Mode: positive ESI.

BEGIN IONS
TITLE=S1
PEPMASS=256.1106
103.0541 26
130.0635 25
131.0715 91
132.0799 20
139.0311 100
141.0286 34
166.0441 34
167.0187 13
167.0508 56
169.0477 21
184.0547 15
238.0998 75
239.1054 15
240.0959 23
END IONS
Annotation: The ion is C13H19ClNO2+. This ion alone may not settle the call. Eluted at 3.0 min.

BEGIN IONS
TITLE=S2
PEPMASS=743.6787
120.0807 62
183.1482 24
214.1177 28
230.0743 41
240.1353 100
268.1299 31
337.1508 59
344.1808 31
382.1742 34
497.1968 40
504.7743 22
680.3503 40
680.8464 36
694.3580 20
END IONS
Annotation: Small ions: 120.0807 C8H10N+. Eluted at 3.3 min.

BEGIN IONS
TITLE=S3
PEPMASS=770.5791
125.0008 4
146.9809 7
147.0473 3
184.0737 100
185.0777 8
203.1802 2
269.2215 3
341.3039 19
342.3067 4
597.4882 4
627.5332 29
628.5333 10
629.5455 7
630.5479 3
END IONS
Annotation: A weak lead: SM 37:5;O3, C42H77N2O7P, [M+NH4]+. (p = 0.59). Eluted at 10.0 min.
Annotated peaks: 341.3039 C21H41O3+

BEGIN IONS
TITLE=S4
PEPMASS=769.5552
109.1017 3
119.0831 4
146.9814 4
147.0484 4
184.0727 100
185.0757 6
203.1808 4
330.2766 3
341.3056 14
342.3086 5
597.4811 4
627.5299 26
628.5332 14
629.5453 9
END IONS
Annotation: The ion is C43H79NO8P+. The selected precursor is its M+1 isotope peak. (p = 0.96). Eluted at 10.0 min.

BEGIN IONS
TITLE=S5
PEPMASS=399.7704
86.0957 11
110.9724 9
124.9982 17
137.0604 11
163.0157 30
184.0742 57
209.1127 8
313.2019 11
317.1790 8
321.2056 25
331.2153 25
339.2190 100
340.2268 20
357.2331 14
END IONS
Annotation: Small ions: 137.0604 C8H9O2+, 86.0957 C5H12N+. Eluted at 7.0 min.

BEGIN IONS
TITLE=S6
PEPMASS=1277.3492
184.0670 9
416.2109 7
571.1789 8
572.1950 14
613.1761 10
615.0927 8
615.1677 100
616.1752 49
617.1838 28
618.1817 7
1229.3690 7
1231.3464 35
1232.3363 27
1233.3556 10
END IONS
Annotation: Precursor loses CO2 to 1233.3556, CH2O2 to 1231.3464. Eluted at 5.7 min.

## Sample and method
Organism: Homo sapiens
MS platform: maXis
Sample metadata: material: plasma
Title: S aureus infection biomarkers
Tags: GNPS, Metabolomics, plasma, human
